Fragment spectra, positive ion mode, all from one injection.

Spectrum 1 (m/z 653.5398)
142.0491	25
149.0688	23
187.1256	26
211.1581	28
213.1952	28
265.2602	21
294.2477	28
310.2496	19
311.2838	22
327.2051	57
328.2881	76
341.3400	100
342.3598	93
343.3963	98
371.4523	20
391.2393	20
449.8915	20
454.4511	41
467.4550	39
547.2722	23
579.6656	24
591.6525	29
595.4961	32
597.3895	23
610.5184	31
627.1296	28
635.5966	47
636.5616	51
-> Tentative composition C43H71O4+. The selected precursor is its M+2 isotope peak. RT 43.6 min.

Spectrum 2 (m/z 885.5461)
95.0853	5	C7H11+
109.1010	4	C8H13+
123.1161	4
159.1165	4
160.0360	3
173.1329	3
184.0731	14	C9H12O4+•
187.1518	5
199.1470	4
203.1789	4	C15H23+
269.2262	11	C20H29+
283.0185	100
284.0220	26
285.0229	21
287.2359	12	C20H31O+
293.0687	3
313.2741	17	C19H37O3+
339.2896	30	C21H39O3+
343.2636	12	C23H35O2+
369.2784	36	C25H37O2+
569.4854	5
601.5236	5
603.5239	21
609.3551	3
623.2689	4
625.5170	89
659.5502	4
771.4335	3
-> Tentative composition C47H82O13P+. Estimated probability 0.67. RT 43.6 min.

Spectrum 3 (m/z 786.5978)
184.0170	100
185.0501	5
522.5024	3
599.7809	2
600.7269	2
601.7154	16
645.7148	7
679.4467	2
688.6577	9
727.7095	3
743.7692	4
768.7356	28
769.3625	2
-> Tentative composition C44H85NO8P+. RT 43.9 min.

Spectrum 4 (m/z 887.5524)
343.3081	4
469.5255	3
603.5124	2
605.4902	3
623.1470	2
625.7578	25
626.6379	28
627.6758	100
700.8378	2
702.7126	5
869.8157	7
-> Tentative composition C47H82O13P+. The selected precursor is its M+2 isotope peak. RT 44.2 min.

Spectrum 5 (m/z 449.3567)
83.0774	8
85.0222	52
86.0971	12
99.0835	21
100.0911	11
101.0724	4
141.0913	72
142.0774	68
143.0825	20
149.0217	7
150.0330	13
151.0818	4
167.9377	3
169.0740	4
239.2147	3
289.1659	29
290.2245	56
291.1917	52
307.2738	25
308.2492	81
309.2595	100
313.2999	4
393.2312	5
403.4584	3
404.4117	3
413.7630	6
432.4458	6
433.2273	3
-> Low-mass fragments fit 141.0913 C8H13O2+, 86.0971 C5H12N+. No confident formula. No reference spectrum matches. RT 44.6 min.

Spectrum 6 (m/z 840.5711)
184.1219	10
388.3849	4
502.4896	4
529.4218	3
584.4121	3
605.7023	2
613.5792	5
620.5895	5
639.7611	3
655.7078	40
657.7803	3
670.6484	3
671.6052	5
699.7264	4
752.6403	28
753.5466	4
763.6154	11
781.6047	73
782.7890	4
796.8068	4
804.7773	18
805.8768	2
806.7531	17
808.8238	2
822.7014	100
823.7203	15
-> Tentative composition C46H83NO10P+. Some main peaks are unassigned, so the spectrum may be mixed. RT 44.6 min.

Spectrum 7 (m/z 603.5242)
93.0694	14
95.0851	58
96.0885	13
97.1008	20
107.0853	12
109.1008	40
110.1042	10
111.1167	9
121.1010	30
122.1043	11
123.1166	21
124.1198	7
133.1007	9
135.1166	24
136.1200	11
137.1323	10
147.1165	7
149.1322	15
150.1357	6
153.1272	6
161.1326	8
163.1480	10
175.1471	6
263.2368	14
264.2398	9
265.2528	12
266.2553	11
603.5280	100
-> Low-mass fragments fit 163.1480 C12H19+, 161.1326 C12H17+, 149.1322 C11H17+, 147.1165 C11H15+, 137.1323 C10H17+, 135.1166 C10H15+, 133.1007 C10H13+, 123.1166 C9H15+, 121.1010 C9H13+, 111.1167 C8H15+, 109.1008 C8H13+, 107.0853 C8H11+, 97.1008 C7H13+, 95.0851 C7H11+, 93.0694 C7H9+. Candidate ion formulas, none certain: C39H72O2P+ (76% of fragment height). Top candidate: [M+H]+ of C39H71O2P. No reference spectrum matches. RT 44.6 min.

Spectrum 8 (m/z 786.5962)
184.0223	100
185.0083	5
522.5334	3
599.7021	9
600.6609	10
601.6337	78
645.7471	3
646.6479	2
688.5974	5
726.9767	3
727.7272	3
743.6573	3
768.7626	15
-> Tentative composition C44H85NO8P+. A better scan would help confirm this. RT 45.0 min.

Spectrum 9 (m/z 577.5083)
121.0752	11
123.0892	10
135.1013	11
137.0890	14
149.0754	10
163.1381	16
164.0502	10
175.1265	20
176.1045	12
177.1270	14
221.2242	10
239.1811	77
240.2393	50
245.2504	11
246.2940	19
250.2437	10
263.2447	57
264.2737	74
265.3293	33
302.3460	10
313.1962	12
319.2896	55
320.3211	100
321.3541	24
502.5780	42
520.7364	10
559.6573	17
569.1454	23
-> Low-mass fragments fit 135.1013 C6H15O3+, 121.0752 C7H9N2+. No confident formula. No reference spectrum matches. RT 45.3 min.

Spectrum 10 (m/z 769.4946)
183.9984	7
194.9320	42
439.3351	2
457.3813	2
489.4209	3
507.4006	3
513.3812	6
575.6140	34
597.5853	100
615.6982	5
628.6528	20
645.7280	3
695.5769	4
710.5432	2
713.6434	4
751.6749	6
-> Tentative composition C40H75NaO10P+. A better scan would help confirm this. Some main peaks are unassigned, so the spectrum may be mixed. RT 45.3 min.

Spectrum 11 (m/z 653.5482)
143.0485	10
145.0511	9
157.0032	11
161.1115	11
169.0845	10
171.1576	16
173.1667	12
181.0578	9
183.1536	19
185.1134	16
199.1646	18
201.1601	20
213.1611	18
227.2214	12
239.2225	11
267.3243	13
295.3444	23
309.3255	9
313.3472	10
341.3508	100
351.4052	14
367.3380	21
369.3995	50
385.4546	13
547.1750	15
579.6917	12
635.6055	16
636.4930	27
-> Ion formula C43H73O4+; adduct and structure open. A better scan would help confirm this. Some main peaks are unassigned, so the spectrum may be mixed. RT 45.4 min.

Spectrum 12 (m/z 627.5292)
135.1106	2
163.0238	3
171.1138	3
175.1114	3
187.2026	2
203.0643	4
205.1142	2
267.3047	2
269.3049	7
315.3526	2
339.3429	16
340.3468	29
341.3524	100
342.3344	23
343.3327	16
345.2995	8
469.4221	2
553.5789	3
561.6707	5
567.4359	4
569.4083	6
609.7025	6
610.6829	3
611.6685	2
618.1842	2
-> Tentative composition C41H71O4+. A better scan would help confirm this. Some main peaks are unassigned, so the spectrum may be mixed. RT 45.4 min.

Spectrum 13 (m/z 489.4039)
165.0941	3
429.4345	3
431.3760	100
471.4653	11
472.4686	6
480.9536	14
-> Candidate ion formulas, none certain: C30H53N2O3+ (41% of fragment height). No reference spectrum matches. RT 45.6 min.

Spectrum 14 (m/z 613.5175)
91.0538	15	C7H7+
93.0695	10	C7H9+
95.0852	30	C7H11+
97.1008	10	C7H13+
105.0696	15	C8H9+
107.0852	7	C8H11+
109.1009	17	C8H13+
117.0695	7	C9H9+
119.0853	23	C9H11+
121.1010	9	C9H13+
123.1166	11	C9H15+
131.0853	8	C10H11+
133.1010	16	C10H13+
135.1168	5	C10H15+
137.1322	4
145.1012	6	C11H13+
147.1167	8	C11H15+
157.1011	5	C12H13+
161.1326	5	C12H17+
171.1162	5	C13H15+
175.1478	4
203.1790	19	C15H23+
253.2522	8	C17H33O+
269.2269	6	C20H29+
271.2626	4
327.2891	100	C20H39O3+
381.2988	9	C23H41O4+
613.5201	36	C40H69O4+ (precursor)
-> Tentative composition C40H69O4+. RT 45.6 min.

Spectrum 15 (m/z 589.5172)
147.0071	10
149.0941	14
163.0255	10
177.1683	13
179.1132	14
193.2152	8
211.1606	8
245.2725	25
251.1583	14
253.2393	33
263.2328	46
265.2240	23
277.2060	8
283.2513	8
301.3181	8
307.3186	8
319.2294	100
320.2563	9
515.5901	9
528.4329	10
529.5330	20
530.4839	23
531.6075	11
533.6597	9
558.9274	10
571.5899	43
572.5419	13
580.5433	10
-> Tentative composition C38H69O4+. Some main peaks are unassigned, so the spectrum may be mixed. RT 46.2 min.

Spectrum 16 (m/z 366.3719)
93.0695	18	C7H9+
95.0852	68	C7H11+
97.0645	28	C6H9O+
97.1008	100	C7H13+
100.0753	43	C5H10NO+
107.0852	25	C8H11+
109.1009	58	C8H13+
111.0803	33	C7H11O+
111.1166	60	C8H15+
114.0911	68	C6H12NO+
121.1010	54	C9H13+
123.1166	37	C9H15+
125.0959	33	C8H13O+
125.1323	19	C9H17+
128.1068	44	C7H14NO+
135.1167	71	C10H15+
139.1117	31	C9H15O+
142.1226	31	C8H16NO+
149.1323	58	C11H17+
153.1274	23	C10H17O+
156.1382	25	C9H18NO+
163.1479	35	C12H19+
170.1537	17	C10H20NO+
177.1636	21	C13H21+
191.1793	16	C14H23+
331.3357	58	C24H43+
349.3464	41	C24H45O+
366.3723	73	C24H48NO+ (precursor)
-> A weak lead: FA 24:1 amide, C24H47NO, [M+H]+. Estimated probability 0.53. RT 46.3 min.

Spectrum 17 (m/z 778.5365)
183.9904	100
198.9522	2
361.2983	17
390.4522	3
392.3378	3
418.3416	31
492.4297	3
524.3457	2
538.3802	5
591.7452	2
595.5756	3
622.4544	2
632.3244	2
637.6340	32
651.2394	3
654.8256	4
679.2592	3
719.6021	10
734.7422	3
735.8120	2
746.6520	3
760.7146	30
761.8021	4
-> Tentative composition C44H77NO8P+. RT 46.3 min.

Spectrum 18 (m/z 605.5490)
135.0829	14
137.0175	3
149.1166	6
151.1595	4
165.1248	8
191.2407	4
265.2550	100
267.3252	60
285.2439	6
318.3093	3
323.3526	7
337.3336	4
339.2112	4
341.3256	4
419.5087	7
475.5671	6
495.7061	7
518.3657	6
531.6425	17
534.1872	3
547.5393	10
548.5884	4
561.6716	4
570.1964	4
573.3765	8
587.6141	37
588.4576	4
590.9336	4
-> Tentative composition C39H73O4+. RT 46.4 min.

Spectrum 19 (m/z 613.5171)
91.0539	26	C7H7+
93.0695	16	C7H9+
95.0852	37	C7H11+
97.0645	5	C6H9O+
97.1009	12	C7H13+
105.0696	20	C8H9+
107.0852	9	C8H11+
109.1009	24	C8H13+
117.0699	7	C9H9+
119.0854	30	C9H11+
121.1010	11	C9H13+
123.1166	13	C9H15+
131.0853	11	C10H11+
133.1011	26	C10H13+
135.1167	5	C10H15+
143.0853	5	C11H11+
145.1008	7	C11H13+
147.1172	9	C11H15+
157.1012	6	C12H13+
161.1323	7	C12H17+
171.1168	7	C13H15+
175.1478	6	C13H19+
203.1792	22	C15H23+
253.2524	6	C17H33O+
269.2257	6	C20H29+
327.2892	100	C20H39O3+
381.2997	9	C23H41O4+
613.5197	24	C40H69O4+ (precursor)
-> Tentative composition C40H69O4+. RT 46.7 min.

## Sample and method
Organism: Papio anubis
Mass spectrometer: LTQ Orbitrap Velos (Thermo Scientific)
Material: fetal cardiac tissue
Project: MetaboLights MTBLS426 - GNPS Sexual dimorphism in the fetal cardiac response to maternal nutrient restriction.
